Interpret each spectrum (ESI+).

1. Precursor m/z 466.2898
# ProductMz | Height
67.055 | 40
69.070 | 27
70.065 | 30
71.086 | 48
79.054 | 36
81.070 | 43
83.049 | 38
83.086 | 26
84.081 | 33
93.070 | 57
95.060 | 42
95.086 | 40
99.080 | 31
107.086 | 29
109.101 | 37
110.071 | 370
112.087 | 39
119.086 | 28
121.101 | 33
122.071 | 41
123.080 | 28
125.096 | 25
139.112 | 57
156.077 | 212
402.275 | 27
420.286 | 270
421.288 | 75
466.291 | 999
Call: Ion formula probably C24H40N3O6+. (p = 0.64). Eluted at 3.3 min.
Annotated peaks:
  67.055 C5H7+
  69.070 C5H9+
  70.065 C4H8N+
  71.086 C5H11+
  79.054 C6H7+
  81.070 C6H9+
  83.049 C5H7O+
  83.086 C6H11+
  84.081 C5H10N+
  93.070 C7H9+
  95.060 C5H7N2+
  95.086 C7H11+
  99.080 C6H11O+
  107.086 C8H11+
  109.101 C8H13+
  110.071 C5H8N3+
  112.087 C5H10N3+
  119.086 C9H11+
  122.071 C6H8N3+
  123.080 C8H11O+
  125.096 C8H13O+
  139.112 C9H15O+
  156.077 C6H10N3O2+
  402.275 C23H36N3O3+ (CH2O2 + H2O lost)
  420.286 C23H38N3O4+ (CH2O2 lost)
  466.291 C24H40N3O6+ precursor

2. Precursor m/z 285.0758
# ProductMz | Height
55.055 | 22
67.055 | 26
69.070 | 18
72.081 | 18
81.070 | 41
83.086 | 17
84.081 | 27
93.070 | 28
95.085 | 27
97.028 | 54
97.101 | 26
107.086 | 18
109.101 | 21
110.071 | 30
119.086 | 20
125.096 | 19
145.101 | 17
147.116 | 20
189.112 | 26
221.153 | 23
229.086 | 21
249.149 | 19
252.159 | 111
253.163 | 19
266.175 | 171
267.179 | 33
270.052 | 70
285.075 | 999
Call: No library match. No formula scored well. By mass alone: 97.101 C7H13+, 84.081 C5H10N+, 83.086 C6H11+, 81.070 C6H9+, 72.081 C4H10N+, 69.070 C5H9+, 67.055 C5H7+, 55.055 C4H7+. Eluted at 3.2 min.

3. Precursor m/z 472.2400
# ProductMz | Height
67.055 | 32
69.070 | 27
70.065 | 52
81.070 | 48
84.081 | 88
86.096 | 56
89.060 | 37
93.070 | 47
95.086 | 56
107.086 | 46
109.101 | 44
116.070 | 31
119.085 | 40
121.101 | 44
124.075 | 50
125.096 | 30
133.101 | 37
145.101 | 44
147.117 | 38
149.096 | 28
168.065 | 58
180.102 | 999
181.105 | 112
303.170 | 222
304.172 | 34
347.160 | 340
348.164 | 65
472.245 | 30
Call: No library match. No formula scored well. By mass alone: 95.086 C7H11+, 86.096 C5H12N+, 84.081 C5H10N+, 70.065 C4H8N+. Eluted at 3.3 min.

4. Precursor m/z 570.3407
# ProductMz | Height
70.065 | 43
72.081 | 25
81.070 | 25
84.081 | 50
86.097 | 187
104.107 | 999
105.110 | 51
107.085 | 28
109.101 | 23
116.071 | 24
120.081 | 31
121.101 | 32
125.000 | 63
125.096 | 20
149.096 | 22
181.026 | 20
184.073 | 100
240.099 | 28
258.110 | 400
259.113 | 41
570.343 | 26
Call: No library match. Tentative formulas, best first: C26H53NO10P+, score 0.15. By mass alone: 104.107 C5H14NO+, 86.097 C5H12N+, 84.081 C5H10N+. Eluted at 3.3 min.

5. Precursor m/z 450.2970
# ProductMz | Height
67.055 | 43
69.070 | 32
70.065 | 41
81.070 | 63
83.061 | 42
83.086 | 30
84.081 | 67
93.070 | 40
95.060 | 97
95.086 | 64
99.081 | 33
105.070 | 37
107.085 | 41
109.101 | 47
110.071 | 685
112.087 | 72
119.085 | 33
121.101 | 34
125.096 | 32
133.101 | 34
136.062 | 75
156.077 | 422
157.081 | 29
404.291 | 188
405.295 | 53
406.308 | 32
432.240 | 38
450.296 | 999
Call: Ion C24H40N3O5+, likely [M+H]+ of C24H39N3O5; structure open. This scan alone may not settle the call. (p = 0.73). Eluted at 3.3 min.
Annotated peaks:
  67.055 C5H7+
  69.070 C5H9+
  70.065 C4H8N+
  81.070 C6H9+
  83.061 C4H7N2+
  83.086 C6H11+
  84.081 C5H10N+
  93.070 C7H9+
  95.060 C5H7N2+
  95.086 C7H11+
  99.081 C6H11O+
  105.070 C8H9+
  107.085 C8H11+
  109.101 C8H13+
  110.071 C5H8N3+
  112.087 C5H10N3+
  119.085 C9H11+
  125.096 C8H13O+
  156.077 C6H10N3O2+
  404.291 C23H38N3O3+ (CH2O2 lost)
  406.308 C23H40N3O3+ (CO2 lost)
  450.296 C24H40N3O5+ precursor

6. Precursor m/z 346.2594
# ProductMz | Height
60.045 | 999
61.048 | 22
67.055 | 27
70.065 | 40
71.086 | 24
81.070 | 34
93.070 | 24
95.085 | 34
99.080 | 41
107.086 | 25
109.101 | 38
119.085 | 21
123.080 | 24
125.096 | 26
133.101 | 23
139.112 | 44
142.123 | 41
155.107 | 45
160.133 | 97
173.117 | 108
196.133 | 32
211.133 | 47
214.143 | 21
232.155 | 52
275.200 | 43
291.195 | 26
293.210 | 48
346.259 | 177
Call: Ion formula probably C18H36NO5+. This scan alone may not settle the call. (p = 0.86). Eluted at 3.2 min.
Annotated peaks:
  99.080 C6H11O+
  139.112 C9H15O+
  155.107 C9H15O2+
  160.133 C8H18NO2+
  173.117 C9H17O3+
  232.155 C11H22NO4+
  275.200 C18H27O2+ (H9NO3 lost)
  293.210 C18H29O3+ (2 H2O + NH3 lost)
  346.259 C18H36NO5+ precursor

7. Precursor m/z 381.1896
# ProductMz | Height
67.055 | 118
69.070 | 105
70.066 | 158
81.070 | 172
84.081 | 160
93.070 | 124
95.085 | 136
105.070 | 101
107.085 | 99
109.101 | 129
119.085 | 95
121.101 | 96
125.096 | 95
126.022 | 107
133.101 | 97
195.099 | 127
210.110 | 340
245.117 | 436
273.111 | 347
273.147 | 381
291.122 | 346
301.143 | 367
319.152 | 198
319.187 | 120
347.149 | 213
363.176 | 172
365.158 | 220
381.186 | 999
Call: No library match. No formula scored well. By mass alone: 109.101 C8H13+, 107.085 C8H11+, 105.070 C8H9+, 95.085 C7H11+, 93.070 C7H9+, 84.081 C5H10N+, 81.070 C6H9+, 70.066 C4H8N+, 69.070 C5H9+, 67.055 C5H7+. Eluted at 3.3 min.

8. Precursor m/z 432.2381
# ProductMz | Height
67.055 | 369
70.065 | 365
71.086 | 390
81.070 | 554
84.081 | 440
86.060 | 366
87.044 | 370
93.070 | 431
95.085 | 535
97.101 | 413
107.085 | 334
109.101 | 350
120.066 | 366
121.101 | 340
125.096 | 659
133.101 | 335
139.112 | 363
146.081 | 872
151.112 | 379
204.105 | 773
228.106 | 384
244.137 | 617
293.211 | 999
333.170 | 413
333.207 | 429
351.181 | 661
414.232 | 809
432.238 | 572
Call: Ion formula probably C21H38NO6S+. This scan alone may not settle the call. (p = 0.68). Eluted at 3.3 min.
Annotated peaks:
  67.055 C5H7+
  70.065 C4H8N+
  71.086 C5H11+
  81.070 C6H9+
  84.081 C5H10N+
  86.060 C4H8NO+
  87.044 C4H7O2+
  93.070 C7H9+
  95.085 C7H11+
  97.101 C7H13+
  107.085 C8H11+
  109.101 C8H13+
  120.066 C4H10NO3+
  125.096 C8H13O+
  139.112 C9H15O+
  146.081 C6H12NO3+
  151.112 C10H15O+
  204.105 C9H18NO2S+
  228.106 C11H18NO2S+
  244.137 C12H22NO2S+
  293.211 C18H29O3+
  414.232 C21H36NO5S+ (H2O lost)
  432.238 C21H38NO6S+ precursor

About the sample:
Organism: Mus musculus
Instrument: Q Exactive
Preparation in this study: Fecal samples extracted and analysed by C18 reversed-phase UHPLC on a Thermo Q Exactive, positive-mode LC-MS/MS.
This injection: medium: regular chow diet; strain: C57BL/6N; latitude and longitude as deposited: 42.06 N, 87.67 W; time: before sleep disruption; treatment: control (no sleep disruption); material: feces; method: C18 RP UHPLC, Q Exactive, positive mode
Project: ONR MouseStudy
Tags: Sleep Disruption
MassIVE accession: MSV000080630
